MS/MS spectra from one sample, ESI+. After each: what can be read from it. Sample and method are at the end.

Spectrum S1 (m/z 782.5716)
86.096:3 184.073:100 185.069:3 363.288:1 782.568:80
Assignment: C44H81NO8P+; most likely C44H80NO8P as [M+H]+. No structure assigned. It comes off at 367 s.

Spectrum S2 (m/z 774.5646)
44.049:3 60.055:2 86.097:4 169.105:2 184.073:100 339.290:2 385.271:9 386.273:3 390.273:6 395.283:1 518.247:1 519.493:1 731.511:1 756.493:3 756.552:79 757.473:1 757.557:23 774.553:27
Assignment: Main product ions: 756.552 C42H79NO8P+, 385.271 C18H42O6P+, 184.073 C5H15NO4P+. C42H81NO9P+; most likely C42H80NO9P as [M+H]+. No structure assigned. It comes off at 375 s.

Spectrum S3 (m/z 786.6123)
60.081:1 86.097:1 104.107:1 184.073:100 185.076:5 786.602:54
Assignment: Likely the lipid SM 38:4;O3 (C43H81N2O7P, [M+NH4]+). It comes off at 377 s.

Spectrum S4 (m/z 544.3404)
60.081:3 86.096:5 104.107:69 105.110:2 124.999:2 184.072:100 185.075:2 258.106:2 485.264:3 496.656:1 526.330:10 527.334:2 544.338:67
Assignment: Peaks explained: 184.072 C5H15NO4P+, 104.107 C5H14NO+. Tentatively the lipid LPC 20:4 (C28H50NO7P, [M+H]+). It comes off at 387 s.

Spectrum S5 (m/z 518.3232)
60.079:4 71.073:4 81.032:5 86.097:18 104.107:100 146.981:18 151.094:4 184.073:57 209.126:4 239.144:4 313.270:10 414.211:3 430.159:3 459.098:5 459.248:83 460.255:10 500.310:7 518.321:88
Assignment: Tentatively the lipid LPC 16:0 (C24H50NO7P, [M+Na]+). It comes off at 416 s.

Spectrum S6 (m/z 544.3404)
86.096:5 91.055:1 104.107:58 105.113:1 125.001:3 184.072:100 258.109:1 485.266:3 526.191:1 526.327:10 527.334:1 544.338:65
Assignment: Assigned ions: 526.327 C28H49NO6P+, 184.072 C5H15NO4P+, 104.107 C5H14NO+, 86.096 C5H12N+. Tentatively the lipid LPC 20:4 (C28H50NO7P, [M+H]+). It comes off at 422 s.

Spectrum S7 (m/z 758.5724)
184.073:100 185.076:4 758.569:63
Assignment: C42H81NO8P+; most likely C42H80NO8P as [M+H]+. No structure assigned. Likely class: Glycerophospholipids. It comes off at 426 s.

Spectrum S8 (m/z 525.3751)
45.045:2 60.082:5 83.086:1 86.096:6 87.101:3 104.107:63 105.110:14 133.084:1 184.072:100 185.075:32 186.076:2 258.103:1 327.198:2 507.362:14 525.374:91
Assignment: Ion formula C26H55NO7P+; adduct and structure open. The selected precursor is its M+1 isotope peak. It comes off at 427 s.

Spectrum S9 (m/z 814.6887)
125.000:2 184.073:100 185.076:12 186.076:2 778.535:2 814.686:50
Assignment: Likely the lipid SM 42:2;O2 (C47H93N2O6P, [M+H]+). The selected precursor is its M+1 isotope peak. It comes off at 449 s.

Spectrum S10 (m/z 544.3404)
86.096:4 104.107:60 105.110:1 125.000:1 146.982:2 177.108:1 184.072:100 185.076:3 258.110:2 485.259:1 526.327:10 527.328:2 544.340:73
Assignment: Main product ions: 184.072 C5H15NO4P+, 104.107 C5H14NO+. Tentatively the lipid LPC 20:4 (C28H50NO7P, [M+H]+). It comes off at 458 s.

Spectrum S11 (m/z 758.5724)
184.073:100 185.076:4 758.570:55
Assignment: C42H81NO8P+; most likely C42H80NO8P as [M+H]+. No structure assigned. Likely class: Glycerophospholipids. It comes off at 461 s.

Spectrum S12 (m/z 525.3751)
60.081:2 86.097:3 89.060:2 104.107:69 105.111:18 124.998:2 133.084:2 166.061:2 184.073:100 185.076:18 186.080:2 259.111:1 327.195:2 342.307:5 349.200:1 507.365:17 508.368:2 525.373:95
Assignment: Ion formula C26H55NO7P+; adduct and structure open. Likely class: Glycerophospholipids. The selected precursor is its M+1 isotope peak. It comes off at 469 s.

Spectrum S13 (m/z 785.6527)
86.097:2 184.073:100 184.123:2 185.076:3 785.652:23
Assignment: Likely the lipid SM 40:2;O2 (C45H89N2O6P, [M+H]+). It comes off at 478 s.

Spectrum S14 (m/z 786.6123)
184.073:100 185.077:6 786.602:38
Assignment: Tentatively the lipid SM 38:4;O3 (C43H81N2O7P, [M+NH4]+). This scan alone may not settle the call. It comes off at 489 s.

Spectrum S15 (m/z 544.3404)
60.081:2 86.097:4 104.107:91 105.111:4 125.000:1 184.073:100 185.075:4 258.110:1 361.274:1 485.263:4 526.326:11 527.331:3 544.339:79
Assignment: Fragments: 184.073 C5H15NO4P+, 104.107 C5H14NO+. Tentatively the lipid LPC 20:4 (C28H50NO7P, [M+H]+). It comes off at 494 s.

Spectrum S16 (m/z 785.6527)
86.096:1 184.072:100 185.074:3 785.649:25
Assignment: Likely the lipid SM 40:2;O2 (C45H89N2O6P, [M+H]+). It comes off at 511 s.

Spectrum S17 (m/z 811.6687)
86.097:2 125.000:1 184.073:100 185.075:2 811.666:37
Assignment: Tentatively the lipid SM 42:3;O2 (C47H91N2O6P, [M+H]+). It comes off at 554 s.

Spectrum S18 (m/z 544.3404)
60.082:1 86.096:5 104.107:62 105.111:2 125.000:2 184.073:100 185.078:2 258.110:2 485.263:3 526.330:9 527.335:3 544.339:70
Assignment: Main product ions: 526.330 C28H49NO6P+, 184.073 C5H15NO4P+, 104.107 C5H14NO+, 86.096 C5H12N+. Tentatively the lipid LPC 20:4 (C28H50NO7P, [M+H]+). It comes off at 563 s.

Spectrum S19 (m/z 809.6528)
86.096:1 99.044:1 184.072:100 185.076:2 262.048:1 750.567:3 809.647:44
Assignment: Likely the lipid SM 42:4;O2 (C47H89N2O6P, [M+H]+). It comes off at 578 s.

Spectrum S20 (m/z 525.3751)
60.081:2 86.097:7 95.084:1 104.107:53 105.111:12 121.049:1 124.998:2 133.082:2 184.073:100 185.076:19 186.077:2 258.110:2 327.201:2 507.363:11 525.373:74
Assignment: Ion formula C26H55NO7P+; adduct and structure open. The selected precursor is its M+1 isotope peak. It comes off at 587 s.

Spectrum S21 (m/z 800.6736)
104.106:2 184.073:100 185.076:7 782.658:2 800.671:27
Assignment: Likely the lipid SM 41:2;O2 (C46H91N2O6P, [M+H]+). The selected precursor is its M+1 isotope peak. It comes off at 594 s.

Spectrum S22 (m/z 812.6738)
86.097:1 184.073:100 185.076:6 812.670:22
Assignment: Likely the lipid SM 42:3;O2 (C47H91N2O6P, [M+H]+). The selected precursor is its M+1 isotope peak. It comes off at 598 s.

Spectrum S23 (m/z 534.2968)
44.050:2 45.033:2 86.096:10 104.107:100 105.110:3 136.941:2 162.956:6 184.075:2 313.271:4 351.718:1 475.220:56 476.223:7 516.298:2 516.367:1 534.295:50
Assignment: Main product ions: 475.220 C21H41KO7P+, 162.956 C2H5KO4P+, 104.107 C5H14NO+, 86.096 C5H12N+. Likely the lipid LPC 16:0 (C24H50NO7P, [M+K]+). It comes off at 608 s.

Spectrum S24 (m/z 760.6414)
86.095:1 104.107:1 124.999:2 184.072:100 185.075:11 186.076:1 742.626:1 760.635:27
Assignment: [M+H]+ of SM 38:1;O2, C43H87N2O6P. The selected precursor is its M+1 isotope peak. It comes off at 612 s.

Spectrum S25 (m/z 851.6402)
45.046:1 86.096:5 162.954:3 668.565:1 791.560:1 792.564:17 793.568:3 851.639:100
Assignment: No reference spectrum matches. No formula scored well. Mass differences fit C3H9N to 792.564. Small ions: 86.096 C5H12N+. It comes off at 613 s.

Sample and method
Sample origin: Homo sapiens
MS platform: 6545 Q-TOF LC/MS
Dose: 12 uL injection
Title: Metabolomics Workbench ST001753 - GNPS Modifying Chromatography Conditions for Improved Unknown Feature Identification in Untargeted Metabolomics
